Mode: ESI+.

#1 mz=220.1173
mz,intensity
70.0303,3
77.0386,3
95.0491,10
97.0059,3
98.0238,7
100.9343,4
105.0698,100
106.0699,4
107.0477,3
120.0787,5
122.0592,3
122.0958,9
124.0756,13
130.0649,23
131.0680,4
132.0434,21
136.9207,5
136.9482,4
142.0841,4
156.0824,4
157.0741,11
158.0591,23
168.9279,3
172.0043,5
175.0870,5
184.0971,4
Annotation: Fragment formulas: 132.0434 C8H6NO+, 130.0649 C9H8N+, 124.0756 C7H10NO+, 105.0698 C8H9+. Ion formula probably C9H18NO5+. (p = 0.74). tR 0.8 min.
Possible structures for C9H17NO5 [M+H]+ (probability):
- pantothenic acid, CC(C)(CO)C(O)C(=O)NCCC(=O)O 0.28
- CC(=O)NC1C(C)OC(CO)C(O)C1O 0.06
- CC1(CO)CC(NC(=O)O)C(O)C1(C)O 0.04
- not listed 0.62

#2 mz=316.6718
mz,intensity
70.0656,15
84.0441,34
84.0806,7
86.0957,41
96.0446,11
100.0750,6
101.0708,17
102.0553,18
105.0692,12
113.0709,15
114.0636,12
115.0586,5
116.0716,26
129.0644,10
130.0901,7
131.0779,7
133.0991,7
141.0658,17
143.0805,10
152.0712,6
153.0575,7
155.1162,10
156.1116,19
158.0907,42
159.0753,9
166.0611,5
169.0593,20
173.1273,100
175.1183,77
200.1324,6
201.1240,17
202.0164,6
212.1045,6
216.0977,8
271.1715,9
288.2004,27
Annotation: Low-mass fragments fit 113.0709 C5H9N2O+, 102.0553 C4H8NO2+, 101.0708 C4H9N2O+, 86.0957 C5H12N+, 84.0441 C4H6NO+. Possible markers: 86.0957 (leucine or isoleucine immonium), 84.0441 (glutamate or glutamine fragment). tR 0.8 min.

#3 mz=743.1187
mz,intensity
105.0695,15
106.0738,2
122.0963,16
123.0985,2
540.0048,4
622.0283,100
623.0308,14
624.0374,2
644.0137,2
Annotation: Low-mass fragments fit 122.0963 C8H12N+, 105.0695 C8H9+. tR 0.8 min.

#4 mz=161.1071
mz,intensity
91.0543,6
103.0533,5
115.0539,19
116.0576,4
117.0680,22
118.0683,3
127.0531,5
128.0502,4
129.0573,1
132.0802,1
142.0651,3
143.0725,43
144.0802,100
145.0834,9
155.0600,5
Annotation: Losses from the precursor: NH3 to 144.0802. Peaks explained: 144.0802 C10H10N+, 115.0539 C9H7+. [M+H]+ of C10H12N2, probably Tryptamine, NCCc1c[nH]c2ccccc12. Likely class: Indoles and derivatives. (p = 0.83). tR 1.4 min.
Possible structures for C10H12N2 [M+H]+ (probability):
- Tryptamine, NCCc1c[nH]c2ccccc12 0.83
- not listed 0.17

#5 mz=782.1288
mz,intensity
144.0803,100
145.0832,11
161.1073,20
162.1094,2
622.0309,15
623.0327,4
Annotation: Low-mass fragments fit 161.1073 C10H13N2+, 144.0803 C10H10N+. tR 1.4 min.

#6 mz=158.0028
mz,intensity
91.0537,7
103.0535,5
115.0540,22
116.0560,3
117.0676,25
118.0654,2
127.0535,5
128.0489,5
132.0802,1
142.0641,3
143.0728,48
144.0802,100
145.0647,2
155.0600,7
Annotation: No annotation. tR 1.5 min.

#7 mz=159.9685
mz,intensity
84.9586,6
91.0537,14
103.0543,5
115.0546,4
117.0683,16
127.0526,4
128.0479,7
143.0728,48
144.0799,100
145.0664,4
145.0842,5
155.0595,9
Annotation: No confident match or formula. tR 1.6 min.

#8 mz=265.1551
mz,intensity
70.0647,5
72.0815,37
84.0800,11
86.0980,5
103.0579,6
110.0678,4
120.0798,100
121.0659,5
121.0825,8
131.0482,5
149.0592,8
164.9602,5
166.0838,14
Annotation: Tentatively 2-(5-aminopentanoylamino)-3-phenylpropanoic acid, NCCCCC(=O)NC(Cc1ccccc1)C(=O)O (C14H20N2O3, [M+H]+). Likely class: Carboxylic acids and derivatives. A better scan would help confirm this. (p = 0.68). tR 2.6 min.
Possible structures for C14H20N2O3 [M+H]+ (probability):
- 2-(5-aminopentanoylamino)-3-phenylpropanoic acid, NCCCCC(=O)NC(Cc1ccccc1)C(=O)O 0.68
- not listed 0.32

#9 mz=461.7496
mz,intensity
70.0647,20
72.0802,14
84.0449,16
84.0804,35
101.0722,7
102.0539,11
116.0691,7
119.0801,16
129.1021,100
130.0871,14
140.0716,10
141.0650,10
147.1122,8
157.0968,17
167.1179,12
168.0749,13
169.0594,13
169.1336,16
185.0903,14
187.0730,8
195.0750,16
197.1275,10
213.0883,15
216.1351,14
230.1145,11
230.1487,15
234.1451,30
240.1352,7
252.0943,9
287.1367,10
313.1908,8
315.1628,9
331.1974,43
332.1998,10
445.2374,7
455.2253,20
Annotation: Low-mass fragments fit 169.1336 C9H17N2O+, 157.0968 C7H13N2O2+, 129.1021 C6H13N2O+, 84.0804 C5H10N+, 70.0647 C4H8N+. Possible markers: 84.0804 (lysine or pipecolate immonium), 70.0647 (proline immonium). tR 2.6 min.

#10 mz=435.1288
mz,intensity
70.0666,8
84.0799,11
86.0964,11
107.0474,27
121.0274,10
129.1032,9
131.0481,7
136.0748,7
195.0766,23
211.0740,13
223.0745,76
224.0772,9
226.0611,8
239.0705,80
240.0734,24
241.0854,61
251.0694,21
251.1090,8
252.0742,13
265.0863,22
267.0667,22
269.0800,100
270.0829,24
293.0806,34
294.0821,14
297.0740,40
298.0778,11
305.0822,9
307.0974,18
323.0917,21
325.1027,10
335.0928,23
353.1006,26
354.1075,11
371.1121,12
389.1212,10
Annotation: Losses from the precursor: CH2O2 + H2O to 371.1121. Low-mass fragments fit 86.0964 C5H12N+, 84.0799 C5H10N+. Tentative formulas, best first: C22H19N4O6+ (97% of fragment height). tR 2.6 min.

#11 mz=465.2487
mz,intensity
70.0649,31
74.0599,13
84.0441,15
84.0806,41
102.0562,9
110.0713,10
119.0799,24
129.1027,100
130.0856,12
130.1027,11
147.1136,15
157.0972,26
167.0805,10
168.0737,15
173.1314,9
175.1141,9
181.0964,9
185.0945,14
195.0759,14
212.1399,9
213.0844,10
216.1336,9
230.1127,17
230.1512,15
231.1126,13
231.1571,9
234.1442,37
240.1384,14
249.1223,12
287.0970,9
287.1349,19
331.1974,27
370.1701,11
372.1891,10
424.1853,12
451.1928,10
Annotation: Low-mass fragments fit 129.1027 C6H13N2O+, 84.0806 C5H10N+, 84.0441 C4H6NO+, 74.0599 C3H8NO+, 70.0649 C4H8N+. Possible markers: 84.0806 (lysine or pipecolate immonium), 70.0649 (proline immonium). tR 2.6 min.

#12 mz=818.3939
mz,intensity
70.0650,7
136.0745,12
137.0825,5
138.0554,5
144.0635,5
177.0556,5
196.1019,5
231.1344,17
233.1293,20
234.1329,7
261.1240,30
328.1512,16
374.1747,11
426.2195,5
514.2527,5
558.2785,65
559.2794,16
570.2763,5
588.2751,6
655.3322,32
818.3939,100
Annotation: Fragments: 558.2785 C29H40N3O8+, 328.1512 C15H18N7O2+, 136.0745 C8H10NO+. Ion formula probably C38H56N7O13+. (p = 0.64). tR 2.7 min.

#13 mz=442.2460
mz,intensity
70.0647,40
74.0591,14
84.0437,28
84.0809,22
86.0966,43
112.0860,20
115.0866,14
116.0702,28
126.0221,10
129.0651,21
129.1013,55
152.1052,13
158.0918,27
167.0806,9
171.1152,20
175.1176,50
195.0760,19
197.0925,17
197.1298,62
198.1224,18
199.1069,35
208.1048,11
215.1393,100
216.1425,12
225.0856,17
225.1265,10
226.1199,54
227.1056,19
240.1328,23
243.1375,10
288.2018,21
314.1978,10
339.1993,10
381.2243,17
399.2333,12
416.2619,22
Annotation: Low-mass fragments fit 158.0918 C6H12N3O2+, 116.0702 C5H10NO2+, 86.0966 C5H12N+, 84.0437 C4H6NO+, 70.0647 C4H8N+. Possible markers: 86.0966 (leucine or isoleucine immonium), 84.0437 (glutamate or glutamine fragment), 70.0647 (proline immonium). tR 2.7 min.

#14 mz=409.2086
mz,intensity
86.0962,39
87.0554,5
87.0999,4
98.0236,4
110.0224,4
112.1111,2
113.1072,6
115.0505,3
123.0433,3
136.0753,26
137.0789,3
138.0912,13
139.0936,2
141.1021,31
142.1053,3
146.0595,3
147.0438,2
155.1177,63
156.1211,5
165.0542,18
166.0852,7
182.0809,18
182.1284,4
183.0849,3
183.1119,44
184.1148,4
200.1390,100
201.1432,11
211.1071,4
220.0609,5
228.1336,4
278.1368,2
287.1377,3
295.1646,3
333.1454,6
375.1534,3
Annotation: Fragments: 200.1390 C9H18N3O2+, 155.1177 C8H15N2O+. [M+H]+ of C19H28N4O6; a weak lead is Asn-Leu-Tyr, CC(C)CC(NC(=O)C(N)CC(N)=O)C(=O)NC(Cc1ccc(O)cc1)C(=O)O or something close to it. Likely class: Polypeptides. (p = 0.52). tR 2.7 min.
Possible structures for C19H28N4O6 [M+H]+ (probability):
- Asn-Leu-Tyr, CC(C)CC(NC(=O)C(N)CC(N)=O)C(=O)NC(Cc1ccc(O)cc1)C(=O)O 0.42
- Asn-Ile-Tyr, CCC(C)C(NC(=O)C(N)CC(N)=O)C(=O)NC(Cc1ccc(O)cc1)C(=O)O 0.10
- not listed 0.48

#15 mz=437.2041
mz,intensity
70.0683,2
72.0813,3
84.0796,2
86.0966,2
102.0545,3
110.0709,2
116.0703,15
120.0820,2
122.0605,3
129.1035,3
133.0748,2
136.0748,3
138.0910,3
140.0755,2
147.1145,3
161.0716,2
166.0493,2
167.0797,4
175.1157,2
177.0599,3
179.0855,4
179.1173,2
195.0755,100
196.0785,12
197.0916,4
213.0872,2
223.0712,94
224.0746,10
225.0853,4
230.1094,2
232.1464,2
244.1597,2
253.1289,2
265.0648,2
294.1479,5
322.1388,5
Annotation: Peaks explained: 322.1388 C15H20N3O5+, 223.0712 C10H11N2O4+, 195.0755 C9H11N2O3+, 116.0703 C5H10NO2+. Ion formula probably C20H29N4O7+. (p = 0.58). tR 2.8 min.

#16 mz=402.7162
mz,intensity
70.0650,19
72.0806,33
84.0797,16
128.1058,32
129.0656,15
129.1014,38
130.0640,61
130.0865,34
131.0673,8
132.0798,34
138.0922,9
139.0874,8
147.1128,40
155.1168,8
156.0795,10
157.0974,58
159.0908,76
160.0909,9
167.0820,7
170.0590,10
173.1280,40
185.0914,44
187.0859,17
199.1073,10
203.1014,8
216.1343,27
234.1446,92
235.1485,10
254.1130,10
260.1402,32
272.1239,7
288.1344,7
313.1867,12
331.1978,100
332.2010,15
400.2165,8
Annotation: Low-mass fragments fit 173.1280 C8H17N2O2+, 159.0908 C10H11N2+, 132.0798 C9H10N+, 130.0865 C6H12NO2+, 130.0640 C9H8N+. Possible markers: 159.0908 (tryptophan immonium), 130.0640 (indole methylene). tR 2.8 min.

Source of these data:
Organism: Acinonyx jubatus
Mass spectrometer: maXis
Health: healthy
Treatment: original diet (Special Beef)
Method: C18 positive ESI maXis
Material: feces
Project: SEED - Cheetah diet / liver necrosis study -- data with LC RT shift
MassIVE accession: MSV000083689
